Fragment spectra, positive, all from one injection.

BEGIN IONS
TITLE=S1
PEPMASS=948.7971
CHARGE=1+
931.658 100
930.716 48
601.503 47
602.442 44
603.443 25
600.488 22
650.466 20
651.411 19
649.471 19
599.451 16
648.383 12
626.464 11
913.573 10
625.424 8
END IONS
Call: Tentative composition C61H106NO6+. Some main peaks are unassigned, so the spectrum may be mixed. Eluted at 20.9 min.

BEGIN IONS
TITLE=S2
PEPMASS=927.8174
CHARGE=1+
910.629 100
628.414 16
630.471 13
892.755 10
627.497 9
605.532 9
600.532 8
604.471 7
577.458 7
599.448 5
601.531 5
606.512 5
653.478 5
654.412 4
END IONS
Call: Tentative composition C58H107N2O6+. This ion alone may not settle the call. Some main peaks are unassigned, so the spectrum may be mixed. Eluted at 23.0 min.

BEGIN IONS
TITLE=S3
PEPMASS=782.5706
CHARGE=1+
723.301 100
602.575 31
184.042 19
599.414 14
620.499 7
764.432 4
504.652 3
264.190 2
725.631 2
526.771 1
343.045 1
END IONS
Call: Tentative composition C44H81NO8P+. Some main peaks are unassigned, so the spectrum may be mixed. Eluted at 16.5 min.

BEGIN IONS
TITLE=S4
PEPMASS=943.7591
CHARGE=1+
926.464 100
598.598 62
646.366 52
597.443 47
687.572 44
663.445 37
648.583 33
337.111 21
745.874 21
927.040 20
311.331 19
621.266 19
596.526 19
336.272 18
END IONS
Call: Tentative composition C61H100NO6+. What was isolated is the M+1 isotope of that ion. Eluted at 20.3 min.

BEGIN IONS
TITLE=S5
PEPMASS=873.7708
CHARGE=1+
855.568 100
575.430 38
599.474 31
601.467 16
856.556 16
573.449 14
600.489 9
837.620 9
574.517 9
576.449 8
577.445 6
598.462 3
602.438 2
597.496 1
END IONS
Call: Tentative composition C55H102NO6+. What was isolated is the M+1 isotope of that ion. Eluted at 21.2 min.

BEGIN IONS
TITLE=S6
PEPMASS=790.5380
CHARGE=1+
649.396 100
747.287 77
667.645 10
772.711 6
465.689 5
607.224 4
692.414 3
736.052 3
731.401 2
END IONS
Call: Tentative composition C43H78NNaO8P+. This ion alone may not settle the call. Some main peaks are unassigned, so the spectrum may be mixed. Eluted at 12.3 min.

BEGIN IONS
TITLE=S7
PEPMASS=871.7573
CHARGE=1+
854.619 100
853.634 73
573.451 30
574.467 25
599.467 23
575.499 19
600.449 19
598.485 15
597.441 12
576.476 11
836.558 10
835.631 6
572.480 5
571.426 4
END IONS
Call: Tentative composition C55H100NO6+. What was isolated is the M+1 isotope of that ion. Eluted at 20.7 min.

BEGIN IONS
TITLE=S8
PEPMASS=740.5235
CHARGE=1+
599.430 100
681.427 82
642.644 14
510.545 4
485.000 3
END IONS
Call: Tentative composition C41H75NO8P+. This scan alone may not settle the call. Eluted at 12.5 min.

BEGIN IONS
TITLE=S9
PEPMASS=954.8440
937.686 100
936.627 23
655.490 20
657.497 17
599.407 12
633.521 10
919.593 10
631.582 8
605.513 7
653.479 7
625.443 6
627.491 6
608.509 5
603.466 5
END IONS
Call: Tentative composition C61H110NO6+. What was isolated is the M+2 isotope of that ion. Eluted at 24.3 min.

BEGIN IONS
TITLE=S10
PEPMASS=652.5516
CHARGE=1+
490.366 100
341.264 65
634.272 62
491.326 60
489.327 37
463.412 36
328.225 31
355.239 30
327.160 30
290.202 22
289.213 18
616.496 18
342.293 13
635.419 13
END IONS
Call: Tentative composition C39H74NO6+. This scan alone may not settle the call. Some main peaks are unassigned, so the spectrum may be mixed. Eluted at 14.2 min.

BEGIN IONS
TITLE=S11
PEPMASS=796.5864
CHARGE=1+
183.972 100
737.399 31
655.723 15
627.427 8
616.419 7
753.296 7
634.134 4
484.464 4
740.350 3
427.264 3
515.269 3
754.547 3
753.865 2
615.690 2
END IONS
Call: Tentative composition C45H83NO8P+. This ion alone may not settle the call. Some main peaks are unassigned, so the spectrum may be mixed. Eluted at 14.8 min.

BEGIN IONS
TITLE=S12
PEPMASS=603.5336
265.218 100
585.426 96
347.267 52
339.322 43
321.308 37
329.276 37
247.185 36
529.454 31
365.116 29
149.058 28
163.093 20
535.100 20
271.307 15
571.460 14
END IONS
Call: Tentative composition C39H71O4+. Eluted at 6.4 min.

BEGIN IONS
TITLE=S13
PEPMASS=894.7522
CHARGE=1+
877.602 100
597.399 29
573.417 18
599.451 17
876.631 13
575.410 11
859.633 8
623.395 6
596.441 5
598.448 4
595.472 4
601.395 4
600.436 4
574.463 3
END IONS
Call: Tentative composition C57H100NO6+. Some main peaks are unassigned, so the spectrum may be mixed. Eluted at 20.0 min.

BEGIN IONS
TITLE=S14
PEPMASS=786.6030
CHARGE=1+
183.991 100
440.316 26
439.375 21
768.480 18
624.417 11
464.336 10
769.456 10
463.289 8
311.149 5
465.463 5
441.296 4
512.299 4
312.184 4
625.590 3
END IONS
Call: Tentative composition C44H85NO8P+. Eluted at 17.6 min.
Annotated peaks: 465.463 C31H61O2+; 464.336 C27H46NO5+; 441.296 C21H46O7P+; 440.316 C21H47NO6P+; 439.375 C27H51O4+

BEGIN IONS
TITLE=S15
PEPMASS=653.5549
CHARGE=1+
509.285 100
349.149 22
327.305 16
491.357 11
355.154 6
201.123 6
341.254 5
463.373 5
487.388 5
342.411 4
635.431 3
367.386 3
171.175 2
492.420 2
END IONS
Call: Tentative composition C39H74NO6+. What was isolated is the M+1 isotope of that ion. Eluted at 14.2 min.

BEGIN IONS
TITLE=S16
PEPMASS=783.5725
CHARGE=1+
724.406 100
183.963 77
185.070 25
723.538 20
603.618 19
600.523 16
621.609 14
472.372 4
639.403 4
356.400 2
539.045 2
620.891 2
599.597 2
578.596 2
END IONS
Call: Tentative composition C44H81NO8P+. What was isolated is the M+1 isotope of that ion. Eluted at 15.8 min.

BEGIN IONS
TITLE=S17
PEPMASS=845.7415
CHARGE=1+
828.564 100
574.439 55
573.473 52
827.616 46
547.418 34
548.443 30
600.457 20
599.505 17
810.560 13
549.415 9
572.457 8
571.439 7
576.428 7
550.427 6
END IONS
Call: Tentative composition C53H98NO6+. What was isolated is the M+1 isotope of that ion. Eluted at 21.0 min.

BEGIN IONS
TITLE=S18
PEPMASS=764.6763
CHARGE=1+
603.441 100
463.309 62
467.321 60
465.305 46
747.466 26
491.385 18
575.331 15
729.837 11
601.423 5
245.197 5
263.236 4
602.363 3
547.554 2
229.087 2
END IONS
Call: Tentative composition C47H90NO6+. This scan alone may not settle the call. Some main peaks are unassigned, so the spectrum may be mixed. Eluted at 20.0 min.

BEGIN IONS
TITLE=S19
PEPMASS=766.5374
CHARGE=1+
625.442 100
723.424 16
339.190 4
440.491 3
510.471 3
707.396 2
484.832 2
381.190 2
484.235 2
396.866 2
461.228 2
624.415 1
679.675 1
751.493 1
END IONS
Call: Tentative composition C43H77NO8P+. This scan alone may not settle the call. Eluted at 12.6 min.

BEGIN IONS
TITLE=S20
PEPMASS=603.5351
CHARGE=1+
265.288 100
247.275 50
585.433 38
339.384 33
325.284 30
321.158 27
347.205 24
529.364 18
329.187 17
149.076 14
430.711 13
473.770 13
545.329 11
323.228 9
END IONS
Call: Tentative composition C39H71O4+. Eluted at 5.6 min.

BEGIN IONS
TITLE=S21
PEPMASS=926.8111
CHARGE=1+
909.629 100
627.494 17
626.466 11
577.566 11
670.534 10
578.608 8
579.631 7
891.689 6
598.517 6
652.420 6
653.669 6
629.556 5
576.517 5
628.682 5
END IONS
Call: Tentative composition C59H108NO6+. This scan alone may not settle the call. Some main peaks are unassigned, so the spectrum may be mixed. Eluted at 22.4 min.

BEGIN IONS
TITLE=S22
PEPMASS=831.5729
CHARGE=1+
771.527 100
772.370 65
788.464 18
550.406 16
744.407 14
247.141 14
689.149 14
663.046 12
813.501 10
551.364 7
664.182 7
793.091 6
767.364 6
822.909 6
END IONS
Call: A weak lead: PC 40:8, C48H81NO8P, [M]+. What was isolated is the M+1 isotope of that ion. Eluted at 11.8 min.

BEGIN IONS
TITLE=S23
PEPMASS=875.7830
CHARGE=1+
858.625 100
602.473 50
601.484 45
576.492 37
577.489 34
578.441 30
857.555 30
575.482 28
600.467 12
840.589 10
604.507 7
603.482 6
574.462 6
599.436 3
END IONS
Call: Tentative composition C54H103N2O6+. This ion alone may not settle the call. Some main peaks are unassigned, so the spectrum may be mixed. Eluted at 22.1 min.

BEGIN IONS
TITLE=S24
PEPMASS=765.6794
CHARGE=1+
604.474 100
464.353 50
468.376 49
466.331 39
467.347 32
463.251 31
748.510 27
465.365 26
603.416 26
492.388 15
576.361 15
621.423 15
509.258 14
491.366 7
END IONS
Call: Tentative composition C47H90NO6+. What was isolated is the M+1 isotope of that ion. Eluted at 20.2 min.

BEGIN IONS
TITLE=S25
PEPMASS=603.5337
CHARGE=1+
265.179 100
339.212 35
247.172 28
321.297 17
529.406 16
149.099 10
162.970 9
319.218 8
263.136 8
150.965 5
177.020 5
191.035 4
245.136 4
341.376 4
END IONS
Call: Tentative composition C39H71O4+. Eluted at 24.2 min.

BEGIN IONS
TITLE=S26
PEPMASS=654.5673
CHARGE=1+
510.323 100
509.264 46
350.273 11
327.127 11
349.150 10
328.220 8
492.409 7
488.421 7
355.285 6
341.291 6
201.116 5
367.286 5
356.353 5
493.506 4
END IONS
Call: Tentative composition C39H76NO6+. Some main peaks are unassigned, so the spectrum may be mixed. Eluted at 14.7 min.

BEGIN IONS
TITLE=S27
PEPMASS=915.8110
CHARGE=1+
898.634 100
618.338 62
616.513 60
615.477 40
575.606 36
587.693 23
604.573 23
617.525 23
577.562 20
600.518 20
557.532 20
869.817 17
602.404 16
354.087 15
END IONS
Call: Tentative composition C57H107N2O6+. This ion alone may not settle the call. Eluted at 23.6 min.

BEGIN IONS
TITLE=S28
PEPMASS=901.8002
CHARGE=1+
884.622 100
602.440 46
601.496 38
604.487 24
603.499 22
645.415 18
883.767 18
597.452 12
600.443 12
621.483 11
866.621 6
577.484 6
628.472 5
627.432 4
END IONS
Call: Tentative composition C57H106NO6+. What was isolated is the M+1 isotope of that ion. Eluted at 22.3 min.

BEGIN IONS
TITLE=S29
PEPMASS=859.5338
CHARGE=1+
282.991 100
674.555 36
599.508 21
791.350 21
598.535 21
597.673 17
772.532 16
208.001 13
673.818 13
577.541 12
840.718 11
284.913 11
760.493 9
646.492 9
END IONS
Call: Tentative composition C45H80O13P+. Eluted at 10.8 min.

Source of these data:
Source: Mus musculus
MS platform: LTQ-FT Thermo Scientific
Preparation in this study: Lipid droplets isolated from mouse liver, lipids extracted, diluted 1:50 for TG and 1:3 for phospholipids; reverse-phase C18 UHPLC (Hypersil GOLD) with positive ESI on LTQ-FT Ultra.
Run details: method: phospholipid positive mode LC-MS, FT-ICR; genotype: wild type; material: hepatocyte lipid droplets; treatment: fed normal chow diet
Data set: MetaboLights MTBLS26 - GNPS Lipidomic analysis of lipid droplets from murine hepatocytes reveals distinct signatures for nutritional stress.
